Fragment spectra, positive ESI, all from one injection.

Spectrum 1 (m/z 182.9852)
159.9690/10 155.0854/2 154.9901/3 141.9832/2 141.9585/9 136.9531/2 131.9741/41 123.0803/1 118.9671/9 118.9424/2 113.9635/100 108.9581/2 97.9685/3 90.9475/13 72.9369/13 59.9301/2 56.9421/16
Likely inorganic or metal-containing ion. tR 348 s.

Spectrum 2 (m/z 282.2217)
282.2214/100 [C20H28N+ precursor] 259.8942/3 252.8102/1 249.9107/1 236.8899/1 236.8780/3 231.8993/4 226.8941/2 226.2042/1 211.1350/4 [C15H17N+•] 210.8992/1 210.1277/2 [C15H16N+ (C5H12 lost)] 208.8832/2 134.0961/14 [C9H12N+] 90.9765/2 65.0703/1 56.8943/1
C20H28N+; most likely C20H27N as [M+H]+. No structure assigned. tR 350 s.

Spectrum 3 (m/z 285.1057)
285.1051/27 [C16H17N2OS+ precursor] 270.0775/10 269.0740/1 261.8941/2 243.0585/100 [C13H11N2OS+ (C3H6 lost)] 242.0506/55 [C13H10N2OS+•] 238.8781/1 233.8991/3 228.8938/2 215.0635/2 214.0556/4 213.0478/7 [C12H9N2S+ (C4H8O lost)] 198.0371/2 183.0915/12 [C12H11N2+] 182.0836/1 174.8609/1 166.0648/3 165.0116/2 124.0214/2 116.9718/2 109.0644/1
Best ion formula, uncertain: C16H17N2OS+. tR 352 s.

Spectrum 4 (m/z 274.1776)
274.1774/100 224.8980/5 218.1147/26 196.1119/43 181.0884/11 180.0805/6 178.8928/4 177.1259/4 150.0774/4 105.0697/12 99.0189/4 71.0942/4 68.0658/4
Neutral losses: C4H8 to 218.1147. By mass alone: 150.0774 C6H8N5+, 105.0697 C8H9+, 99.0189 C3H3N2O2+. tR 352 s.

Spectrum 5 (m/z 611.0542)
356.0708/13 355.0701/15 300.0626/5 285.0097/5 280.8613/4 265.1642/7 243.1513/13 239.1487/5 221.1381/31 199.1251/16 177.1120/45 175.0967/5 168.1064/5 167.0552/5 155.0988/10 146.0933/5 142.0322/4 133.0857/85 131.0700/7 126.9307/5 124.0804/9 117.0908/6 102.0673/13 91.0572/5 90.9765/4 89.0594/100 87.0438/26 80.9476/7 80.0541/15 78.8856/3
By mass alone: 133.0857 C6H13O3+, 131.0700 C6H11O3+, 117.0908 C6H13O2+, 89.0594 C4H9O2+, 87.0438 C4H7O2+. Commonly read as 133.0857 (polyethylene glycol unit), 89.0594 (polyethylene glycol unit), though other structures fit. tR 354 s.

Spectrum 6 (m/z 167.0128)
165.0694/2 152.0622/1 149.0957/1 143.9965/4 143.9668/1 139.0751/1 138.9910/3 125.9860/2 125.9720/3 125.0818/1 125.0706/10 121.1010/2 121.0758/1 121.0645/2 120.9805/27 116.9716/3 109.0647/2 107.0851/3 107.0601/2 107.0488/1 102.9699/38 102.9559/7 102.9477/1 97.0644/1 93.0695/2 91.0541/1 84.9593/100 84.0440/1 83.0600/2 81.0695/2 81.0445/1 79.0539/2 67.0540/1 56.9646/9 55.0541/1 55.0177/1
Likely inorganic or metal-containing ion. tR 355 s.

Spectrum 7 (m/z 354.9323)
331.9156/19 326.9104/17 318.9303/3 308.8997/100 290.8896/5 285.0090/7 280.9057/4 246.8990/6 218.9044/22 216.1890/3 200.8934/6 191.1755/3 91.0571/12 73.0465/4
Likely inorganic or metal-containing ion. tR 362 s.

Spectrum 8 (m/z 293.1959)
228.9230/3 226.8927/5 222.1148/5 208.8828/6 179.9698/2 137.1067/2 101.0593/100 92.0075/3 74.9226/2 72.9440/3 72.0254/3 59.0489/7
Candidate ion formulas, none certain: C14H29O6+ (41% of fragment height). Top candidate: [M+H]+ of C14H28O6. Assuming C14H29O6+: fragment formulas: 101.0593 C5H9O2+, 59.0489 C3H7O+. tR 363 s.

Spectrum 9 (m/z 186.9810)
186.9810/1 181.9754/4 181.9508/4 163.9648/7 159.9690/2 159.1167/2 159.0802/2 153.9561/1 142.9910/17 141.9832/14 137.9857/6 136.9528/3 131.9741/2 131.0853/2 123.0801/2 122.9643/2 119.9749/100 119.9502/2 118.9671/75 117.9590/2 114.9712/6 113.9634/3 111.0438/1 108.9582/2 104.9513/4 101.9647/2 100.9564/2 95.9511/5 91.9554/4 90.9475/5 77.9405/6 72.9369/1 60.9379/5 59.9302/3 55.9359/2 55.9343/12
Likely inorganic or metal-containing ion. tR 363 s.

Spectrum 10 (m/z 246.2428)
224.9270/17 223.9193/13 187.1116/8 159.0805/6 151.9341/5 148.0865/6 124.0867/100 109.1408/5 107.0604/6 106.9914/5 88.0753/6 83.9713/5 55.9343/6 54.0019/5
Best ion formula, uncertain: C14H32NO2+. Some main peaks are unassigned, so the spectrum may be mixed. tR 372 s.

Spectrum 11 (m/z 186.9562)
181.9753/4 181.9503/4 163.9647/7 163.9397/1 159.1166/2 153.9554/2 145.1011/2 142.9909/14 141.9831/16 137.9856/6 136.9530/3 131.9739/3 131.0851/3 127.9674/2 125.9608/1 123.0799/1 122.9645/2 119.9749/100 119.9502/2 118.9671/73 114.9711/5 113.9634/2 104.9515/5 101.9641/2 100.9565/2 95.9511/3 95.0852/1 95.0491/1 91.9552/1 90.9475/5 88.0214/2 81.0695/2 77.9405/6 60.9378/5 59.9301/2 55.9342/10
Likely inorganic or metal-containing ion. tR 374 s.

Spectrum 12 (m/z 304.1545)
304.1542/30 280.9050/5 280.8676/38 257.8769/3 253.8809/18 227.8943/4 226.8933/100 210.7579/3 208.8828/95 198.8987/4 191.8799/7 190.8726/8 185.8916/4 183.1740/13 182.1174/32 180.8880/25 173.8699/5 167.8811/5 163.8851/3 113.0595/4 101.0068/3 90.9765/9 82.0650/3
Best ion formula, uncertain: C17H22NO4+. Another ion of the same compound would help confirm this. Some main peaks are unassigned, so the spectrum may be mixed. tR 379 s.

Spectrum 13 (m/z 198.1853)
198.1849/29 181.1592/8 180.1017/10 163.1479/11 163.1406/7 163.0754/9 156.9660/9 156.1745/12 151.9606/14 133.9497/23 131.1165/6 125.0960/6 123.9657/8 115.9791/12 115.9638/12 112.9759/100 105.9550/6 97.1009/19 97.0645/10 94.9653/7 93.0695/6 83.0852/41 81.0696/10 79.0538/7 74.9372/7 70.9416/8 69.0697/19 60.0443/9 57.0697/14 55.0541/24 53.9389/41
C12H24NO+; most likely C12H23NO as [M+H]+. No structure assigned. tR 382 s.

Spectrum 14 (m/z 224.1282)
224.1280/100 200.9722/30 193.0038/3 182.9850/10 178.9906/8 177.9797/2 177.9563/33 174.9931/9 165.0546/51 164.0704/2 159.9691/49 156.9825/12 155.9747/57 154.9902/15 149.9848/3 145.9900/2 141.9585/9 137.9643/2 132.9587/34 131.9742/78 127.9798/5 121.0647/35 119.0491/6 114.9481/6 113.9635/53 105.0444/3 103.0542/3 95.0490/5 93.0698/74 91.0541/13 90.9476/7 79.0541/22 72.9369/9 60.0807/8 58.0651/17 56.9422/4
Best ion formula, uncertain: C12H18NO3+. Some main peaks are unassigned, so the spectrum may be mixed. tR 384 s.

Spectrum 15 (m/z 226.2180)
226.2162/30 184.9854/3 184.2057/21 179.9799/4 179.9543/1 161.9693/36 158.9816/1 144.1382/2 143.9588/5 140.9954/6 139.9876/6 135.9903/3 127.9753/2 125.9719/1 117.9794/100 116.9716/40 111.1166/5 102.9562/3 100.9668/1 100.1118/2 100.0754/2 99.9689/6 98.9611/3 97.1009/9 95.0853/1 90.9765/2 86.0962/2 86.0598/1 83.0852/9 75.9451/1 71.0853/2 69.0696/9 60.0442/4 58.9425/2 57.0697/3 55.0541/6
By mass alone: 111.1166 C8H15+, 97.1009 C7H13+, 83.0852 C6H11+, 69.0696 C5H9+, 55.0541 C4H7+. tR 385 s.

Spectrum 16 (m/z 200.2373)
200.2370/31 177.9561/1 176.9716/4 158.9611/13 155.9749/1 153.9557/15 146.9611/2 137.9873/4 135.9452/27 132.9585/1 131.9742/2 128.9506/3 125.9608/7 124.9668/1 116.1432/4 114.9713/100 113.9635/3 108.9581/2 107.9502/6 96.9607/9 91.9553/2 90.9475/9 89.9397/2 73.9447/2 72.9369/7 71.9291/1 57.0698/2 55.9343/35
Best ion formula, uncertain: C13H30N+. The call may need more than this one scan. Some main peaks are unassigned, so the spectrum may be mixed. tR 385 s.

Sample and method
Instrument: Orbitrap Fusion Lumos
Sample: method: positive mode, MS2, Orbitrap Fusion Lumos; run type: blank
Dataset: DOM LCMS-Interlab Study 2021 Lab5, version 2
